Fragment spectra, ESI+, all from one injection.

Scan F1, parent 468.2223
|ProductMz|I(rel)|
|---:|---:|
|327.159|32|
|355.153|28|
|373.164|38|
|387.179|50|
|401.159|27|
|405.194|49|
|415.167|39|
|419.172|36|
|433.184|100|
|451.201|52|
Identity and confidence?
C23H34NO9+; most likely C23H30O9 as [M+NH4]+. No structure assigned. (p = 0.97). Elutes at 421 s.
Peak assignments: 327.159 = C20H23O4+; 373.164 = C21H25O6+; 419.172 = C22H27O8+

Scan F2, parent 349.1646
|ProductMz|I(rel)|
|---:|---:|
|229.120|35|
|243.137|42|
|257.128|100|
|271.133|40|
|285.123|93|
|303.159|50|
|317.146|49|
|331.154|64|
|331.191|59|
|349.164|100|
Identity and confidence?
C19H25O6+; most likely C19H24O6 as [M+H]+. No structure assigned. (p = 0.81). Elutes at 421 s.
Peak assignments: 271.133 = C17H19O3+; 303.159 = C18H23O4+; 331.154 = C19H23O5+; 349.164 = C19H25O6+ precursor

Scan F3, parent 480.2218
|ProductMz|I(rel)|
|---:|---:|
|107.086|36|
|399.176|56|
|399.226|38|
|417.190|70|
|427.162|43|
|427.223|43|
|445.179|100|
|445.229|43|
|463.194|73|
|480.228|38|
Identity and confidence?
The ion is C24H34NO9+. (p = 0.99). Elutes at 426 s.
Peak assignments: 107.086 = C8H11+; 427.223 = C21H33NO8+•; 480.228 = C24H34NO9+ precursor

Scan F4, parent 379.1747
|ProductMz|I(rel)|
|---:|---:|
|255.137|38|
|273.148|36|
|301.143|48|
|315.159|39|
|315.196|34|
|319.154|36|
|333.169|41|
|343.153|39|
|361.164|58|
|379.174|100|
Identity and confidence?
C20H27O7+; most likely C20H26O7 as [M+H]+. No structure assigned. (p = 0.90). Elutes at 422 s.
Peak assignments: 273.148 = C17H21O3+; 301.143 = C18H21O4+; 315.159 = C19H23O4+; 319.154 = C18H23O5+; 333.169 = C19H25O5+; 379.174 = C20H27O7+ precursor

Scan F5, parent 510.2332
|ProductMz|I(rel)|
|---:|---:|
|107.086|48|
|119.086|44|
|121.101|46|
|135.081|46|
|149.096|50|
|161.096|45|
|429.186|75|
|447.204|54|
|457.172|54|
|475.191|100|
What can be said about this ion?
C25H36NO10+; most likely C25H32O10 as [M+NH4]+. No structure assigned. (p = 0.97). Elutes at 425 s.
Peak assignments: 107.086 = C8H11+; 119.086 = C9H11+; 447.204 = C24H31O8+

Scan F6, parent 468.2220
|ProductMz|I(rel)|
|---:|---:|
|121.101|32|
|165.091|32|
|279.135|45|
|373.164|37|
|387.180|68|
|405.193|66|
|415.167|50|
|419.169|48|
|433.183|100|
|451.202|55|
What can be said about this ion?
C23H34NO9+; most likely C23H30O9 as [M+NH4]+. No structure assigned. (p = 0.97). Elutes at 432 s.
Peak assignments: 165.091 = C10H13O2+; 387.180 = C22H27O6+; 405.193 = C22H29O7+

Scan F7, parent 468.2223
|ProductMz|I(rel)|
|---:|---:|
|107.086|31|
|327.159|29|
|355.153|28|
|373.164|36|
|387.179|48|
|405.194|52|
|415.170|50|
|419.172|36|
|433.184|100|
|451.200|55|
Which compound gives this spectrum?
C23H34NO9+; most likely C23H30O9 as [M+NH4]+. No structure assigned. (p = 0.97). Elutes at 427 s.
Peak assignments: 107.086 = C8H11+; 327.159 = C20H23O4+; 373.164 = C21H25O6+; 419.172 = C22H27O8+

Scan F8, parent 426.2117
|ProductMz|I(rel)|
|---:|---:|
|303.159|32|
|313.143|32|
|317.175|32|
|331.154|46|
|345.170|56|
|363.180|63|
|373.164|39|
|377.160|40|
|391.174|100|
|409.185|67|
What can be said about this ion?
C21H32NO8+; most likely C21H28O8 as [M+NH4]+. No structure assigned. (p = 0.96). Elutes at 425 s.
Peak assignments: 303.159 = C18H23O4+; 313.143 = C19H21O4+; 317.175 = C19H25O4+; 331.154 = C19H23O5+; 345.170 = C20H25O5+; 363.180 = C20H27O6+; 377.160 = C20H25O7+; 409.185 = C21H29O8+

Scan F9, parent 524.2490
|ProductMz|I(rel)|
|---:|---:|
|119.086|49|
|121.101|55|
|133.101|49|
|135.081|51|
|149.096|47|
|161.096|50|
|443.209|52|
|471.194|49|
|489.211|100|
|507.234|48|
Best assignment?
C26H38NO10+; most likely C26H34O10 as [M+NH4]+. No structure assigned. (p = 0.97). Elutes at 432 s.
Peak assignments: 119.086 = C9H11+; 443.209 = C25H31O7+

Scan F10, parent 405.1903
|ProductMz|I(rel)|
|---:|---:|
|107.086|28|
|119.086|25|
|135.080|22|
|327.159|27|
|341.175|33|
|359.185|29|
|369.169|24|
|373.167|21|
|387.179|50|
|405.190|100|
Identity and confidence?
C22H29O7+; most likely C22H28O7 as [M+H]+. No structure assigned. (p = 0.90). Elutes at 420 s.
Peak assignments: 107.086 = C8H11+; 119.086 = C9H11+; 327.159 = C20H23O4+; 341.175 = C21H25O4+; 359.185 = C21H27O5+; 405.190 = C22H29O7+ precursor

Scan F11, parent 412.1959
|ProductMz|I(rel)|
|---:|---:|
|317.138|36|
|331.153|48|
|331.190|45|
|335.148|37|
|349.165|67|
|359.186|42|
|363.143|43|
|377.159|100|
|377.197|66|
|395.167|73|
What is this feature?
C20H30NO8+; most likely C20H26O8 as [M+NH4]+. No structure assigned. (p = 0.96). Elutes at 429 s.
Peak assignments: 317.138 = C18H21O5+; 335.148 = C18H23O6+; 349.165 = C19H25O6+; 363.143 = C19H23O7+

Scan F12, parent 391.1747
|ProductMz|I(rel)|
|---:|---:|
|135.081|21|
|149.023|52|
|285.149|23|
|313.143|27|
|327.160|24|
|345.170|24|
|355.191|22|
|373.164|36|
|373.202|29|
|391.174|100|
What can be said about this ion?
C21H27O7+; most likely C21H26O7 as [M+H]+. No structure assigned. (p = 0.77). Elutes at 426 s.
Peak assignments: 149.023 = C8H5O3+; 285.149 = C18H21O3+; 313.143 = C19H21O4+; 327.160 = C20H23O4+; 345.170 = C20H25O5+; 373.164 = C21H25O6+; 391.174 = C21H27O7+ precursor

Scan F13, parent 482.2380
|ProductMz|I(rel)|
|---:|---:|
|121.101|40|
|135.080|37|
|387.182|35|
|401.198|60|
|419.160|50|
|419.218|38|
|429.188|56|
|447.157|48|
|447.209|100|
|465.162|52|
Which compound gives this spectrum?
C24H36NO9+; most likely C24H32O9 as [M+NH4]+. No structure assigned. This scan alone may not settle the call. (p = 0.86). Elutes at 422 s.
Peak assignments: 387.182 = C22H27O6+; 401.198 = C23H29O6+

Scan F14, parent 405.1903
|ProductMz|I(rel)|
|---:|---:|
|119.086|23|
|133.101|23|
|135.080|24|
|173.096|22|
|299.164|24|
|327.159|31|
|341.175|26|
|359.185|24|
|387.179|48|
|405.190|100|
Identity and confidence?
C22H29O7+; most likely C22H28O7 as [M+H]+. No structure assigned. (p = 0.87). Elutes at 432 s.
Peak assignments: 119.086 = C9H11+; 299.164 = C19H23O3+; 327.159 = C20H23O4+; 341.175 = C21H25O4+; 359.185 = C21H27O5+; 405.190 = C22H29O7+ precursor

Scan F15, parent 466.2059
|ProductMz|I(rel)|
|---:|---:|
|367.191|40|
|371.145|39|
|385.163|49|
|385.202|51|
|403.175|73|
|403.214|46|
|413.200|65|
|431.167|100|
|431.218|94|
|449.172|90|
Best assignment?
Best ion formula, uncertain: C23H32NO9+. (p = 0.56). Elutes at 423 s.
Peak assignments: 403.175 = C22H27O7+

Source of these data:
Source given for the study: environmental samples
MS platform: Q Exactive
Preparation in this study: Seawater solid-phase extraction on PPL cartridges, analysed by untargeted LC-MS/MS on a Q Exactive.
Extract: PPL solid-phase extraction
Material: coastal sea water DOM
Data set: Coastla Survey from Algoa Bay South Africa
